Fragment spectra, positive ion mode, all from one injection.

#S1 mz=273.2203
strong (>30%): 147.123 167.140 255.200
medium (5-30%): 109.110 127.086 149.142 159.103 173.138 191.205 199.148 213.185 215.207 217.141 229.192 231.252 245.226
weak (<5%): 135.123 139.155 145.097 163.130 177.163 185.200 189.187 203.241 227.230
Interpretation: Composition C19H29O+; not identified further. A better scan would help confirm this. Much of the strong signal is not assigned to this ion. tR 15.7 min.

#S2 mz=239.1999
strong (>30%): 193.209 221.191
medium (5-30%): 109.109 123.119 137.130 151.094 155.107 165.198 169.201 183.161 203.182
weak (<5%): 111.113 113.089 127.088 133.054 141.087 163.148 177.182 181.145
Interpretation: Tentative composition C15H27O2+. tR 15.8 min.

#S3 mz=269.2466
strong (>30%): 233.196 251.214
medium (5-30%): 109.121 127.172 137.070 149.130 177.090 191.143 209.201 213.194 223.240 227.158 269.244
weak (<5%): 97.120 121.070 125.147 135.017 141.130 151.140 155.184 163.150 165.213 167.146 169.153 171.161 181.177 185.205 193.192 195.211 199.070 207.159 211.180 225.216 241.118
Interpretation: Composition C17H33O2+; not identified further. A better scan would help confirm this. Much of the strong signal is not assigned to this ion. tR 15.8 min.

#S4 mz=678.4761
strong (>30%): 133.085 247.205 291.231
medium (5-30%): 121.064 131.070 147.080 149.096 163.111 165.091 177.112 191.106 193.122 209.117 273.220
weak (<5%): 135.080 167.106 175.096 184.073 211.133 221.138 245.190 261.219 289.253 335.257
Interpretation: [M+NH4]+ of C35H64O11; a weak lead is CCCCCCCCCc1ccc(OCCOCCOCCOCCOCCOCCOCCOCCOCCOCCO)cc1 or something close to it. Likely class: Phenol ethers. tR 15.8 min.
Possible structures for C35H64O11 [M+NH4]+ (probability): CCCCCCCCCc1ccc(OCCOCCOCCOCCOCCOCCOCCOCCOCCOCCO)cc1, p=28%; CC(C)CC(C)CC(C)c1ccc(OCCOCCOCCOCCOCCOCCOCCOCCOCCOCCO)cc1, p=6%; CCC(C)CCC(CC)c1ccc(OCCOCCOCCOCCOCCOCCOCCOCCOCCOCCO)cc1, p=6%; CCCCCCC(C)(C)c1ccc(OCCOCCOCCOCCOCCOCCOCCOCCOCCOCCO)cc1, p=4%; CC(C)CCCCCCc1ccc(OCCOCCOCCOCCOCCOCCOCCOCCOCCOCCO)cc1, p=3%; something else, p=53%
Peaks: 121.064 C8H9O+; 131.070 C6H11O3+; 133.085 C6H13O3+; 147.080 C10H11O+; 149.096 C10H13O+; 163.111 C11H15O+; 165.091 C10H13O2+; 177.112 C8H17O4+; 191.106 C12H15O2+; 193.122 C12H17O2+; 209.117 C12H17O3+; 247.205 C17H27O+; 273.220 C19H29O+; 291.231 C19H31O2+; 335.257 C21H35O3+

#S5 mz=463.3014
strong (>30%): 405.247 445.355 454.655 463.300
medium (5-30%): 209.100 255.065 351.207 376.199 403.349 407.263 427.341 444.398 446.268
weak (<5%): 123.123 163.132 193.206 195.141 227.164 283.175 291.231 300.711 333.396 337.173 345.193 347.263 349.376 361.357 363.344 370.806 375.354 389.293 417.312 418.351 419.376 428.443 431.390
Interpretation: Tentative composition C25H44NaO6+. This ion alone may not settle the call. Much of the strong signal is not assigned to this ion. tR 15.9 min.

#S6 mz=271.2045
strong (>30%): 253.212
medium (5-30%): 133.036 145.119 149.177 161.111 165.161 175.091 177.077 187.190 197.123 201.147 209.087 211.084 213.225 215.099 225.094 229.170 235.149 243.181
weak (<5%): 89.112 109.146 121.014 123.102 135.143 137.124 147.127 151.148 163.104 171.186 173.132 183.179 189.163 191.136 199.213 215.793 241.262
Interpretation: Composition C19H27O+; not identified further. A better scan would help confirm this. Much of the strong signal is not assigned to this ion. tR 15.9 min.

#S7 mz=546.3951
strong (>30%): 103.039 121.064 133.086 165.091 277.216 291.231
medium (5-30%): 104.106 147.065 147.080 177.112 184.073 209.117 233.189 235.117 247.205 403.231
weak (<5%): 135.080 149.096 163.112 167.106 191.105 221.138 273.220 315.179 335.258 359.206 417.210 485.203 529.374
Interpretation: [M+NH4]+ of C29H52O8; a weak lead is CCCCCCCCCc1ccc(OCCOCCOCCOCCOCCOCCOCCO)cc1 or something close to it. tR 16.0 min.
Possible structures for C29H52O8 [M+NH4]+ (probability): CCCCCCCCCc1ccc(OCCOCCOCCOCCOCCOCCOCCO)cc1, p=21%; CCCCCCC(C)(C)c1ccc(OCCOCCOCCOCCOCCOCCOCCO)cc1, p=17%; something else, p=62%
Peaks: 103.039 C4H7O3+; 121.064 C8H9O+; 147.065 C6H11O4+; 147.080 C10H11O+; 149.096 C10H13O+; 165.091 C10H13O2+; 184.073 C9H12O4+•; 191.105 C12H15O2+; 209.117 C12H17O3+; 233.189 C16H25O+; 235.117 C10H19O6+; 247.205 C17H27O+; 277.216 C18H29O2+; 291.231 C19H31O2+; 403.231 C20H35O8+

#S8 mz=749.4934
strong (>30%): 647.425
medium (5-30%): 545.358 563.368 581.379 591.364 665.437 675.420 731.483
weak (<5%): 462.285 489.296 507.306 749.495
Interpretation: Neutral losses: H2O to 731.483. Candidate ion formulas, none certain: C41H69N2O10+, score 0.15. tR 16.0 min.

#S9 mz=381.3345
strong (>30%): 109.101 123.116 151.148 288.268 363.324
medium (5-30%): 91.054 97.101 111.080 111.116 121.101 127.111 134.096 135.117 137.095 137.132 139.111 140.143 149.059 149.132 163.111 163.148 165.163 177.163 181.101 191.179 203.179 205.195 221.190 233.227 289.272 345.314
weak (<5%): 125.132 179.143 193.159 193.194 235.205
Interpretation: Neutral losses: H2O to 363.324, 2 H2O to 345.314. By mass alone: 165.163 C12H21+, 163.148 C12H19+, 163.111 C11H15O+, 151.148 C11H19+, 149.132 C11H17+, 140.143 C9H18N+, 139.111 C9H15O+, 137.132 C10H17+, 137.095 C9H13O+, 135.117 C10H15+, 134.096 C9H12N+, 127.111 C8H15O+, 123.116 C9H15+, 121.101 C9H13+, 111.116 C8H15+, 111.080 C7H11O+, 109.101 C8H13+, 97.101 C7H13+, 91.054 C7H7+. tR 16.1 min.

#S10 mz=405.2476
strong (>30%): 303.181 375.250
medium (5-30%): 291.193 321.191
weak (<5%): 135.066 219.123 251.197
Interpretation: Candidate ion formulas, none certain: C21H33N4O4+, score 0.53. If right, neutral C21H32N4O4, [M+H]+. Assuming C21H33N4O4+: peaks explained: 321.191 C16H25N4O3+, 303.181 C16H23N4O2+. tR 16.1 min.

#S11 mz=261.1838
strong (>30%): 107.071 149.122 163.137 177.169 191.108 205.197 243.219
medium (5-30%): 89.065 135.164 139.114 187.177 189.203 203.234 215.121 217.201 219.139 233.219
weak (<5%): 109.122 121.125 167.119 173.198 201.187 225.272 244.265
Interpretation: Tentative composition C17H25O2+. A better scan would help confirm this. Much of the strong signal is not assigned to this ion. tR 16.1 min.

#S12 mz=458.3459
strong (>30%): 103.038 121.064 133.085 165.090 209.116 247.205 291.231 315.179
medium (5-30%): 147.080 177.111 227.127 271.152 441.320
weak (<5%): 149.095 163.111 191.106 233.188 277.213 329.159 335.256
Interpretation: [M+NH4]+ of C25H44O6; a weak lead is CCCCCCC(C)(C)c1ccc(OCCOCCOCCOCCOCCO)cc1 or something close to it. Likely class: Benzene and substituted derivatives. tR 16.2 min.
Possible structures for C25H44O6 [M+NH4]+ (probability): CCCCCCC(C)(C)c1ccc(OCCOCCOCCOCCOCCO)cc1, p=39%; CCCCCCCCCc1ccc(OCCOCCOCCOCCOCCO)cc1, p=16%; something else, p=45%
Peaks: 103.038 C4H7O3+; 121.064 C8H9O+; 147.080 C10H11O+; 165.090 C10H13O2+; 209.116 C12H17O3+; 227.127 C12H19O4+; 247.205 C17H27O+; 271.152 C14H23O5+; 315.179 C16H27O6+; 441.320 C25H45O6+ loss of NH3

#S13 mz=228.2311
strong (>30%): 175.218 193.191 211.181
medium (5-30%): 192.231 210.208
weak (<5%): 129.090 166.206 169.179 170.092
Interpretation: Composition C14H30NO+; not identified further. A better scan would help confirm this. Much of the strong signal is not assigned to this ion. tR 16.2 min.

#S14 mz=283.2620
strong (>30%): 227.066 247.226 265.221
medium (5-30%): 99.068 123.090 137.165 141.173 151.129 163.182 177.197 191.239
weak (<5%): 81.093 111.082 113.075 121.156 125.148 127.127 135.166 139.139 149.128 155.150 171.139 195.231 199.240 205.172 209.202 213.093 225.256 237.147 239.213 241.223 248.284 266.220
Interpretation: Tentative composition C18H35O2+. A better scan would help confirm this. Much of the strong signal is not assigned to this ion. tR 16.2 min.

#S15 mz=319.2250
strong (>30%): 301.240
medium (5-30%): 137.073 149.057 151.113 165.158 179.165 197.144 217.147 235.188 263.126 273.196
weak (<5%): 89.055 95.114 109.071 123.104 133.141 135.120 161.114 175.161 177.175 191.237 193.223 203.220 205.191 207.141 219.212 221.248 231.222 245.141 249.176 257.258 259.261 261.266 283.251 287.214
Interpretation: Tentative composition C20H31O3+. Much of the strong signal is not assigned to this ion. tR 16.3 min.

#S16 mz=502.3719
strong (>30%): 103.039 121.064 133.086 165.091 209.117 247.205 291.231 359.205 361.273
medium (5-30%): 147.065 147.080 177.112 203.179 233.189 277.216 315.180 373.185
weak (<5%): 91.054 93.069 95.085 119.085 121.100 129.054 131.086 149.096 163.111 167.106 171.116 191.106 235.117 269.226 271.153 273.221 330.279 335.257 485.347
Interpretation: [M+NH4]+ of C27H48O7; a weak lead is CCCCCCCCCc1ccc(OCCOCCOCCOCCOCCOCCO)cc1 or something close to it. tR 16.4 min.
Possible structures for C27H48O7 [M+NH4]+ (probability): CCCCCCCCCc1ccc(OCCOCCOCCOCCOCCOCCO)cc1, p=21%; CCCCCCC(C)(C)c1ccc(OCCOCCOCCOCCOCCOCCO)cc1, p=9%; something else, p=70%
Peaks: 93.069 C7H9+; 103.039 C4H7O3+; 119.085 C9H11+; 121.064 C8H9O+; 129.054 C6H9O3+; 147.065 C6H11O4+; 147.080 C10H11O+; 165.091 C10H13O2+; 203.179 C15H23+; 209.117 C12H17O3+; 233.189 C16H25O+; 235.117 C10H19O6+; 247.205 C17H27O+; 271.153 C14H23O5+; 315.180 C16H27O6+; 359.205 C18H31O7+; 485.347 C27H49O7+ loss of NH3

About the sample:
Sample origin: Homo sapiens
MS platform: LTQ Orbitrap Velos
This injection: extract: MPLEx chloroform phase (lipids); treatment: icMERS-CoV infection; material: primary human microvascular endothelial cells; method: lipidomics, positive mode, HSS T3 column, LTQ Orbitrap Velos; time: 24 h
Title: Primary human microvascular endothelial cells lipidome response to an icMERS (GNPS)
